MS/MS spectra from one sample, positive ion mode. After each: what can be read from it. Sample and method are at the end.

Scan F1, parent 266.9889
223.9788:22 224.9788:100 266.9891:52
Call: Reads as inorganic or metal-containing ion. (p = 0.80). RT = 82.8 min

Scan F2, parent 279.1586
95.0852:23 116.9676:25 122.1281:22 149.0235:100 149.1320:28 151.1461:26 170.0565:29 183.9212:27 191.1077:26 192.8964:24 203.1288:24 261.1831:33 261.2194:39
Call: C16H23O4+; most likely C16H22O4 as [M+H]+. No structure assigned. RT = 82.9 min

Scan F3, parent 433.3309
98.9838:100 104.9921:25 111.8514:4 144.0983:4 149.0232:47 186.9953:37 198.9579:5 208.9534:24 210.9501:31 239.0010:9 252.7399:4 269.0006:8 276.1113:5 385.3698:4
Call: Ion formula probably C27H45O4+. This scan alone may not settle the call. Some main peaks are unassigned, so the spectrum may be mixed. RT = 85.1 min

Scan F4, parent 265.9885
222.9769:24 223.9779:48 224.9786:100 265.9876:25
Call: Reads as inorganic or metal-containing ion. (p = 0.80). RT = 83.9 min

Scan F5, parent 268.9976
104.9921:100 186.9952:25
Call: Probably not a sample metabolite as such: salt cluster ion, C6H9O6Na4+. (p = 0.97). RT = 85.4 min

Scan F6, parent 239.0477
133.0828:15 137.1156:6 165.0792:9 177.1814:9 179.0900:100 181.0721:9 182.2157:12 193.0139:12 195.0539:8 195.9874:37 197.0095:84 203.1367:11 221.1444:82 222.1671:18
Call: Reads as inorganic or metal-containing ion. This scan alone may not settle the call. (p = 0.76). RT = 84.5 min

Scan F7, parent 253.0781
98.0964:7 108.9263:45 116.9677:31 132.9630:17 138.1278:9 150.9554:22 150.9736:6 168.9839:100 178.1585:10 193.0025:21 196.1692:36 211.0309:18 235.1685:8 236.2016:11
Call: Neutral losses: C3H6 to 211.0309. Low-mass fragments fit 98.0964 C6H12N+. RT = 82.5 min

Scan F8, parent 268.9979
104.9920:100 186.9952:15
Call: Probably not a sample metabolite as such: salt cluster ion, C6H9O6Na4+. (p = 0.97). RT = 82.8 min

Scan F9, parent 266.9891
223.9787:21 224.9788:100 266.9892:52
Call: Reads as inorganic or metal-containing ion. (p = 0.80). RT = 83.8 min

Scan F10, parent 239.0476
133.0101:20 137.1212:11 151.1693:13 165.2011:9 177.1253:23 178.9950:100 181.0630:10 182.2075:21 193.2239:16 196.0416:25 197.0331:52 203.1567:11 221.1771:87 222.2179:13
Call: Reads as inorganic or metal-containing ion. This scan alone may not settle the call. (p = 0.78). RT = 83.4 min

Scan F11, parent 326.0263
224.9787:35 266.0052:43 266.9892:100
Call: Neutral losses: C2H4O2 to 266.0052. Ranked ion formulas (unconfirmed): C14H7F3NO5+, score 0.29. RT = 84.9 min

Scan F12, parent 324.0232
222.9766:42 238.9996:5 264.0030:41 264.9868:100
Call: Neutral losses: C2H4O2 to 264.0030. Ranked ion formulas (unconfirmed): C11H12NNaO7P+, score 0.37; C6H16NO10P2+, score 0.15. RT = 85.5 min

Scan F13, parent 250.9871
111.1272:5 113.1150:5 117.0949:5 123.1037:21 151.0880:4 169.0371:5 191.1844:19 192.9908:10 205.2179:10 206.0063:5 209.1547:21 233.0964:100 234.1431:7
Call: Reads as inorganic or metal-containing ion. This scan alone may not settle the call. (p = 0.78). RT = 84.0 min

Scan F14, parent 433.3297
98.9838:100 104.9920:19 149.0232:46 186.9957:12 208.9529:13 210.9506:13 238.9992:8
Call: Ion formula probably C27H45O4+. This scan alone may not settle the call. Some main peaks are unassigned, so the spectrum may be mixed. RT = 83.1 min

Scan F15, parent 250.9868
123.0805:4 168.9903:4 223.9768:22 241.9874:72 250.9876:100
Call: Reads as inorganic or metal-containing ion. (p = 0.80). RT = 83.0 min

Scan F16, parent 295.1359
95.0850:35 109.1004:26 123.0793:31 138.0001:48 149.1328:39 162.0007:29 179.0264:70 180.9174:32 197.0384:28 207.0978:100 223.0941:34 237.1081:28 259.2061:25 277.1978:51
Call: Low-mass fragments fit 149.1328 C11H17+, 109.1004 C8H13+, 95.0850 C7H11+. RT = 84.9 min

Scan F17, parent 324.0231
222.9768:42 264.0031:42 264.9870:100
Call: Neutral losses: C2H4O2 to 264.0031. Ranked ion formulas (unconfirmed): C11H12NNaO7P+, score 0.37. RT = 84.5 min

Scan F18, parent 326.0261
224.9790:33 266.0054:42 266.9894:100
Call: Neutral losses: C2H4O2 to 266.0054. Ranked ion formulas (unconfirmed): C12H12N3O4S2+, score 0.20. RT = 82.8 min

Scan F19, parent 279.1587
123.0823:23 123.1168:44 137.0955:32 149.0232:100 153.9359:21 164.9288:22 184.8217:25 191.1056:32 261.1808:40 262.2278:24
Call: C16H23O4+; most likely C16H22O4 as [M+H]+. No structure assigned. (p = 0.74). RT = 83.9 min.
Fragment ions: m/z 123.1168 C9H15+ loss of C7H8O4 | m/z 137.0955 C9H13O+ loss of C7H10O3 | m/z 149.0232 C8H5O3+ loss of C8H18O | m/z 191.1056 C12H15O2+ loss of C4H8O2
Candidates for C16H22O4 [M+H]+, with the chance of each: Dibutyl phthalate, CCCCOC(=O)c1ccccc1C(=O)OCCCC (0.30) | Diisobutyl phthalate, CC(C)COC(=O)c1ccccc1C(=O)OCC(C)C (0.03) | Octyl hydrogen phthalate, CCCCCCCCOC(=O)c1ccccc1C(=O)O (0.03) | other (0.64)

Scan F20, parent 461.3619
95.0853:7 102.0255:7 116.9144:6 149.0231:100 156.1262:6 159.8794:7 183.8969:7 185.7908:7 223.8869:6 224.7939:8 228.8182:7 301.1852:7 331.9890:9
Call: Ion formula probably C29H49O4+. (p = 0.55). RT = 82.3 min.
Fragment ions: m/z 95.0853 C7H11+ | m/z 149.0231 C8H5O3+
Candidates for C29H48O4 [M+H]+, with the chance of each: 1-O-decyl 2-O-undecyl benzene-1,2-dicarboxylate, CCCCCCCCCCCOC(=O)c1ccccc1C(=O)OCCCCCCCCCC (0.13) | 1-O-decyl 2-O-(9-methyldecyl) benzene-1,2-dicarboxylate, CCCCCCCCCCOC(=O)c1ccccc1C(=O)OCCCCCCCCC(C)C (0.05) | 1-O-hexadecyl 2-O-(3-methylbutyl) benzene-1,2-dicarboxylate, CCCCCCCCCCCCCCCCOC(=O)c1ccccc1C(=O)OCCC(C)C (0.04) | 2-O-(8-methylnonyl) 1-O-undecyl benzene-1,2-dicarboxylate, CCCCCCCCCCCOC(=O)c1ccccc1C(=O)OCCCCCCCC(C)C (0.03) | other (0.75)

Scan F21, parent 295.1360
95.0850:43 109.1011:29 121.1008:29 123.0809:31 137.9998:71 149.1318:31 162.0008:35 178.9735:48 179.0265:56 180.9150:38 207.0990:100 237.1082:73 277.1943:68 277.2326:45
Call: Low-mass fragments fit 149.1318 C11H17+, 123.0809 C8H11O+, 121.1008 C9H13+, 109.1011 C8H13+, 95.0850 C7H11+. RT = 83.8 min

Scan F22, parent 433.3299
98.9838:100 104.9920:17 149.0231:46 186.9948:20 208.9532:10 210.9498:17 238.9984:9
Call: Ion formula probably C27H45O4+. This scan alone may not settle the call. Some main peaks are unassigned, so the spectrum may be mixed. RT = 84.1 min

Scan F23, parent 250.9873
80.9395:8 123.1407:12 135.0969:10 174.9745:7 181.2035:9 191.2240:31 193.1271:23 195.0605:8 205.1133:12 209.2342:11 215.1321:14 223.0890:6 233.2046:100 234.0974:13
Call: Reads as inorganic or metal-containing ion. This scan alone may not settle the call. (p = 0.78). RT = 85.0 min

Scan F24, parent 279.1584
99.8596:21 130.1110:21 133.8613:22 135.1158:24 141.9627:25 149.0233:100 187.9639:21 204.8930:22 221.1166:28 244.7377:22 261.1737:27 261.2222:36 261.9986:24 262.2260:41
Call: C16H23O4+; most likely C16H22O4 as [M+H]+. No structure assigned. RT = 84.9 min

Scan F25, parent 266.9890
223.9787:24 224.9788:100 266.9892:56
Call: Reads as inorganic or metal-containing ion. (p = 0.80). RT = 84.8 min

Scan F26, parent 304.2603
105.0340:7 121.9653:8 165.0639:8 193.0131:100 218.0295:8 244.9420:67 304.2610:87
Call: Ion formula probably C18H35NNaO+. Another ion of the same compound would help confirm this. RT = 85.1 min

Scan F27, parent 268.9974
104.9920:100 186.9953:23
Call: Probably not a sample metabolite as such: salt cluster ion, C6H9O6Na4+. (p = 0.97). RT = 84.4 min

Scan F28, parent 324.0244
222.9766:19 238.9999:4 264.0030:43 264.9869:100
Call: Neutral losses: C2H4O2 to 264.0030. Ranked ion formulas (unconfirmed): C8H16KNO8P+, score 0.19. RT = 83.4 min

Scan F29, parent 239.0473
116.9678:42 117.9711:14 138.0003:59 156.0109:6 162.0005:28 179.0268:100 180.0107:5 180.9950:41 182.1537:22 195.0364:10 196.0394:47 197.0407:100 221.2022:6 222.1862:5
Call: Reads as inorganic or metal-containing ion. This scan alone may not settle the call. (p = 0.73). RT = 85.5 min

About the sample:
Species: Homo sapiens
Acquired on: LTQ Orbitrap Velos
Study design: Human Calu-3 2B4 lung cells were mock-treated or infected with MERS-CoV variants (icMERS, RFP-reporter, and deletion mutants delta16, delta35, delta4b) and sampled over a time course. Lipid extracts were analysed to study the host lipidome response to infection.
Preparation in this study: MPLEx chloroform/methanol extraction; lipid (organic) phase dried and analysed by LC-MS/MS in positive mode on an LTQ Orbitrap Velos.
Treatment: mock infection
Time: 18 hours
Material: Calu-3 2B4 cells
Method: lipidomics, positive mode
Title: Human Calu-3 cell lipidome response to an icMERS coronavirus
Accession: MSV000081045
